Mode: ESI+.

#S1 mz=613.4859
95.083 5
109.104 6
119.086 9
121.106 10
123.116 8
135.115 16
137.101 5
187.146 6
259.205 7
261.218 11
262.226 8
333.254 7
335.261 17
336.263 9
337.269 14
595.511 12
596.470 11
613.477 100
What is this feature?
The ion is C39H65O5+. A better scan would help confirm this. Observed at 1411 s.

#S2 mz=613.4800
95.086 7 C7H11+
135.115 7
177.168 5
243.211 6 C18H27+
259.238 7
261.224 13 C18H29O+
294.329 5
299.222 7 C17H31O4+
333.246 10 C21H33O3+
335.258 20 C21H35O3+
336.284 6
337.276 16 C21H37O3+
517.400 6 C36H53O2+ (loss of C3H12O3)
539.413 5 C35H55O4+ (loss of C4H10O)
595.473 17 C39H63O4+ (loss of H2O)
595.536 9
596.467 11
613.483 100 C39H65O5+ precursor
What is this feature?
C39H65O5+; most likely C39H64O5 as [M+H]+. No structure assigned. Confidence 0.79. Observed at 1412 s.

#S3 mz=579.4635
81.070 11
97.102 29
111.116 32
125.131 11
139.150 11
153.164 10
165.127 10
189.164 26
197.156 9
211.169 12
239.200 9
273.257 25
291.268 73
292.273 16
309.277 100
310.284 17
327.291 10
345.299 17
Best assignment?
By mass alone: 153.164 C11H21+, 139.150 C10H19+, 125.131 C9H17+, 111.116 C8H15+, 97.102 C7H13+. Tentative formulas, best first: C35H63O6+ (100% of fragment height). Observed at 1272 s.

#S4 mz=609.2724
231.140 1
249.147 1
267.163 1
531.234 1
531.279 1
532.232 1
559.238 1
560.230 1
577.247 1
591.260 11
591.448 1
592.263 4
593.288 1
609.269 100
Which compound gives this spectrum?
Precursor loses C6H6 to 531.234. Tentative formulas, best first: C34H41O10+ (85% of fragment height). Observed at 1240 s.

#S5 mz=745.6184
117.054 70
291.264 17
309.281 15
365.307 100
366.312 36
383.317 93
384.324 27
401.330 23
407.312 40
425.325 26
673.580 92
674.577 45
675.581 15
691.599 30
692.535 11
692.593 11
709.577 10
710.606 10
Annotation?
By mass alone: 117.054 C5H9O3+. Tentative formulas, best first: C42H86N2O6P+ (97% of fragment height). Observed at 1348 s.

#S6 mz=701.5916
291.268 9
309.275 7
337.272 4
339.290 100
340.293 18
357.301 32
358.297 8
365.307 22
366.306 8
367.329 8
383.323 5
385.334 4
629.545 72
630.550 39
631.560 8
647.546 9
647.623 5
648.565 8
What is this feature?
Tentative formulas, best first: C40H82N2O5P+ (94% of fragment height). Observed at 1393 s.

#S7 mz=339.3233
67.055 25 C5H7+
69.071 69 C5H9+
71.085 56 C5H11+
81.070 51 C6H9+
83.087 78 C6H11+
85.100 43 C6H13+
93.069 28 C7H9+
95.085 32 C7H11+
97.065 38 C6H9O+
97.101 100 C7H13+
107.085 36 C8H11+
109.103 33 C8H13+
111.081 27 C7H11O+
111.116 34 C8H15+
121.101 62 C9H13+
135.117 50 C10H15+
149.134 43 C11H17+
153.129 24 C10H17O+
Which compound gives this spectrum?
Tentatively 8-hydroxydocosanoic acid, CCCCCCCCCCCCCCC(O)CCCCCCC(=O)O or a related isomer (C22H44O3, [M+H-H2O]+). Confidence 0.51. Observed at 1282 s.

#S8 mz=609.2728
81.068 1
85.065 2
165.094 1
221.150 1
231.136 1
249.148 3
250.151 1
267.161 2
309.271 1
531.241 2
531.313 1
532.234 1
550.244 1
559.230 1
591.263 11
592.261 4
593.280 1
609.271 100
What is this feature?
Precursor loses H2O to 591.263. Observed at 1239 s.

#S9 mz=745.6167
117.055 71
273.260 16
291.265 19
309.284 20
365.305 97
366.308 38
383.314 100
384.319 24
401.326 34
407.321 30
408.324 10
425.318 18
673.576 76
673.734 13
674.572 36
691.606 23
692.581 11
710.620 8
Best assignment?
By mass alone: 117.055 C5H9O3+. Tentative formulas, best first: C42H86N2O6P+ (90% of fragment height). Observed at 1349 s.

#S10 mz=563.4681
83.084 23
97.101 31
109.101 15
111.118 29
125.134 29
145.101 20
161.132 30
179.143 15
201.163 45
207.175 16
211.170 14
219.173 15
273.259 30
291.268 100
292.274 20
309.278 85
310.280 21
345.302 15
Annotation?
By mass alone: 125.134 C9H17+, 111.118 C8H15+, 97.101 C7H13+, 83.084 C6H11+. Tentative formulas, best first: C35H63O5+ (89% of fragment height). Observed at 1344 s.

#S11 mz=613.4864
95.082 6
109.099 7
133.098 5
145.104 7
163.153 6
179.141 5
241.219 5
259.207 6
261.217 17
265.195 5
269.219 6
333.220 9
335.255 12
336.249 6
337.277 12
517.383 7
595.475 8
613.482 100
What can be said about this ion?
Ion formula probably C39H65O5+. A better scan would help confirm this. Observed at 1410 s.

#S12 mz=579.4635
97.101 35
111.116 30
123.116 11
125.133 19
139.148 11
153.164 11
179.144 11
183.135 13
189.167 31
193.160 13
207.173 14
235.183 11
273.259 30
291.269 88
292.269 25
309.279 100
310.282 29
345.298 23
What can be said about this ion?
By mass alone: 153.164 C11H21+, 139.148 C10H19+, 125.133 C9H17+, 111.116 C8H15+, 97.101 C7H13+. Observed at 1271 s.

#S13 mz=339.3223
69.070 80 C5H9+
71.085 100 C5H11+
81.070 50 C6H9+
83.085 71 C6H11+
85.102 47 C6H13+
93.069 35 C7H9+
95.087 40 C7H11+
97.065 31 C6H9O+
97.101 71 C7H13+
107.085 35 C8H11+
109.103 29 C8H13+
111.081 22 C7H11O+
111.119 28 C8H15+
121.102 38 C9H13+
135.117 53 C10H15+
139.113 24 C9H15O+
149.133 36 C11H17+
163.147 20 C12H19+
Which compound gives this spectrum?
Tentatively 8-hydroxydocosanoic acid, CCCCCCCCCCCCCCC(O)CCCCCCC(=O)O or a related isomer (C22H44O3, [M+H-H2O]+). Class: Fatty Acyls. Confidence 0.51. Observed at 1282 s.

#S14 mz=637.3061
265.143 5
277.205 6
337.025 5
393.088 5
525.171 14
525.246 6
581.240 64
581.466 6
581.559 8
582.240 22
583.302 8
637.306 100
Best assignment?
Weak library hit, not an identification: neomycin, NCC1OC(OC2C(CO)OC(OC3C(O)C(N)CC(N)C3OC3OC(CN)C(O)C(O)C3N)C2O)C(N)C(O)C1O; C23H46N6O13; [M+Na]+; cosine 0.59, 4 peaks. Observed at 1252 s.

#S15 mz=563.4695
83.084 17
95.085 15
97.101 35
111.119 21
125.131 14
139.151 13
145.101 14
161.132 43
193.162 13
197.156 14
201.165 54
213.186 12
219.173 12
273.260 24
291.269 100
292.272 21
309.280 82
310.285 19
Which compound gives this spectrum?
By mass alone: 97.101 C7H13+, 83.084 C6H11+. Observed at 1345 s.

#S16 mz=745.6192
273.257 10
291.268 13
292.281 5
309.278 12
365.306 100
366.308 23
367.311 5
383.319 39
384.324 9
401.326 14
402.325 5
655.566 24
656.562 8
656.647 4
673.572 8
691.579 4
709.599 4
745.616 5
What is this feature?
Tentative formulas, best first: C42H86N2O6P+ (97% of fragment height). Observed at 1277 s.

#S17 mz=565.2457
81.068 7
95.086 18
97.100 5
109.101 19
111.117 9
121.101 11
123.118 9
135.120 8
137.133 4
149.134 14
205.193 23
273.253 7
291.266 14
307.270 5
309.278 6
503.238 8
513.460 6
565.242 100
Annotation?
By mass alone: 149.134 C11H17+, 123.118 C9H15+, 111.117 C8H15+, 97.100 C7H13+. Observed at 1326 s.

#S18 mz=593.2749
123.119 5
149.147 3
159.119 3 C12H15+
189.162 6
217.158 4
235.166 5 C13H24NaO2+
249.152 3
307.266 53 C20H35O2+
308.265 9
309.279 3
325.269 17
326.271 3
533.246 11 C30H38NaO7+ (loss of C2H4O2)
534.249 3
593.274 100 C32H42NaO9+ precursor
What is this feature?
Ion formula probably C32H42NaO9+. A better scan would help confirm this. Confidence 0.67. Observed at 1296 s.

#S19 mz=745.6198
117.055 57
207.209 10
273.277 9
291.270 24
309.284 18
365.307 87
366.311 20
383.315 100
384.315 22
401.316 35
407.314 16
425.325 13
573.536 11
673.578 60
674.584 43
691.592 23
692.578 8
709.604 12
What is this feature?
Precursor loses 2 H2O to 709.604, 3 H2O to 691.592. By mass alone: 117.055 C5H9O3+. Tentative formulas, best first: C42H86N2O6P+ (93% of fragment height). Observed at 1350 s.

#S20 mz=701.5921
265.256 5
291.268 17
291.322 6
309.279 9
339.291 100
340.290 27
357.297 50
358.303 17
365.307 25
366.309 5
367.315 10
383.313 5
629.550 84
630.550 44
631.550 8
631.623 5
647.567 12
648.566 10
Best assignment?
Precursor loses 3 H2O to 647.567. Tentative formulas, best first: C40H82N2O5P+ (94% of fragment height). Observed at 1392 s.

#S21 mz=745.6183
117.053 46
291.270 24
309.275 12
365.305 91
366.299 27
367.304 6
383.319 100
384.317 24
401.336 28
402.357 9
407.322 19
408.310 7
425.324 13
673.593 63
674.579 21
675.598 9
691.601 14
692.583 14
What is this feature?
By mass alone: 117.053 C5H9O3+. Tentative formulas, best first: C42H86N2O6P+ (95% of fragment height). Observed at 1349 s.

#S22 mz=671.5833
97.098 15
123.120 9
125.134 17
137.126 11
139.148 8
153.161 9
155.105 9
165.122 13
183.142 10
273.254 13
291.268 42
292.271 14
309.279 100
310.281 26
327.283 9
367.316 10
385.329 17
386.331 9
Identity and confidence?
By mass alone: 165.122 C6H17N2O3+, 139.148 C10H19+, 125.134 C9H17+. Observed at 1388 s.

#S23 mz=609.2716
85.064 1 C5H9O+
249.150 1 C15H21O3+
531.232 1 C30H36NaO7+ (loss of C2H6O3)
532.244 1
550.270 1
559.230 1
591.259 11 C32H40NaO9+ (loss of H2O)
592.262 4
593.263 1
609.271 100 C32H42NaO10+ precursor
Annotation?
Ion formula probably C32H42NaO10+. A better scan would help confirm this. Confidence 0.52. Observed at 1242 s.

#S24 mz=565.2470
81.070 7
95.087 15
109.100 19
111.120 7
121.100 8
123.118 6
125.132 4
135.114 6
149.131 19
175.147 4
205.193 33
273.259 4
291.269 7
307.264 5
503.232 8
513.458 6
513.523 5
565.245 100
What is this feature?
By mass alone: 125.132 C9H17+, 123.118 C9H15+, 95.087 C7H11+. Observed at 1325 s.

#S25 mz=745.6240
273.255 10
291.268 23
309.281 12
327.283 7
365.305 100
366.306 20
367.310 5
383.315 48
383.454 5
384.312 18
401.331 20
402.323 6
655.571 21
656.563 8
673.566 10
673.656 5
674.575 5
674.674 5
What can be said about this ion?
Tentative formulas, best first: C42H85N2O8+ (88% of fragment height). Observed at 1276 s.

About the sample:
Organism or sample type: Myoporum bateae
MS platform: micrOTOF-Q II
Setting: southeastern temperate
Material: leaf extract
Phylogenetic clade: ag
Project: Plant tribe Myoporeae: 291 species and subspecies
